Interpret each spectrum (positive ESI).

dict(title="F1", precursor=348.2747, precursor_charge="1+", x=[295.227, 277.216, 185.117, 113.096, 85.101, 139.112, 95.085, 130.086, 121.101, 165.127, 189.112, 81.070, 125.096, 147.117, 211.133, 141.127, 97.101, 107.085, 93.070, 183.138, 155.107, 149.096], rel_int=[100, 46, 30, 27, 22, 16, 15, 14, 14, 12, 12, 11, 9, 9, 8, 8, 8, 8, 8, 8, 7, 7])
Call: Tentatively the lipid FA 18:1;O3 (C18H34O5, [M+NH4]+). (p = 0.58). It comes off at 8.4 min.
Peak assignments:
m/z 295.227 C18H31O3+ (2 H2O + NH3 lost)
m/z 277.216 C18H29O2+ (H9NO3 lost)
m/z 189.112 C9H17O4+
m/z 185.117 C10H17O3+
m/z 183.138 C11H19O2+
m/z 165.127 C11H17O+
m/z 155.107 C9H15O2+
m/z 149.096 C10H13O+
m/z 147.117 C11H15+
m/z 141.127 C9H17O+
m/z 139.112 C9H15O+
m/z 125.096 C8H13O+
m/z 121.101 C9H13+
m/z 113.096 C7H13O+
m/z 107.085 C8H11+
m/z 97.101 C7H13+
m/z 95.085 C7H11+
m/z 93.070 C7H9+
m/z 85.101 C6H13+
m/z 81.070 C6H9+

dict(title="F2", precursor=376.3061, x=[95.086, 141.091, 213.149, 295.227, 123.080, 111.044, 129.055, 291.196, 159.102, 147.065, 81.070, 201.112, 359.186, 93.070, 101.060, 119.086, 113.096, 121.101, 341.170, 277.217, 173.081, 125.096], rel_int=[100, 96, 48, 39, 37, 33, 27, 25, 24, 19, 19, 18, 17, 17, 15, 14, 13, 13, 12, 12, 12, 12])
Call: Best ion formula, uncertain: C20H42NO5+. (p = 0.56). It comes off at 8.4 min.
Peak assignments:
m/z 295.227 C18H31O3+ (C2H11NO2 lost)
m/z 277.217 C18H29O2+ (C2H13NO3 lost)
m/z 201.112 C10H17O4+
m/z 173.081 C8H13O4+
m/z 159.102 C8H15O3+
m/z 147.065 C6H11O4+
m/z 141.091 C8H13O2+
m/z 125.096 C8H13O+
m/z 123.080 C8H11O+
m/z 121.101 C9H13+
m/z 119.086 C9H11+
m/z 113.096 C7H13O+
m/z 111.044 C6H7O2+
m/z 101.060 C5H9O2+
m/z 95.086 C7H11+
m/z 93.070 C7H9+
m/z 81.070 C6H9+

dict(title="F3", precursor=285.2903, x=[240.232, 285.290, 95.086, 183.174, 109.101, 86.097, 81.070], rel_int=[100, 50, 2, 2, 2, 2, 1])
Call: [M+H]+ of C17H36N2O; probably N-[3-(Dimethylamino)propyl]dodecanamide, CCCCCCCCCCCC(=O)NCCCN(C)C or a near isomer. Class: Fatty Acyls. (p = 0.89). It comes off at 8.5 min.
Ranked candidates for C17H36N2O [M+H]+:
N-[3-(Dimethylamino)propyl]dodecanamide, CCCCCCCCCCCC(=O)NCCCN(C)C: 0.89
not listed: 0.11
Peak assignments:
m/z 285.290 precursor
m/z 240.232 C15H30NO+ (C2H7N lost)

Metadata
Source given for the study: environmental samples
Acquired on: Q Exactive
Study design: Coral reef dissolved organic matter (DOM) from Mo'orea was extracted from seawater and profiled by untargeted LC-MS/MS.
Material: seawater DOM (PPL extract)
Method: Q Exactive LC-MS/MS, PPL extract
Setting: coral reef, Mo'orea
Title: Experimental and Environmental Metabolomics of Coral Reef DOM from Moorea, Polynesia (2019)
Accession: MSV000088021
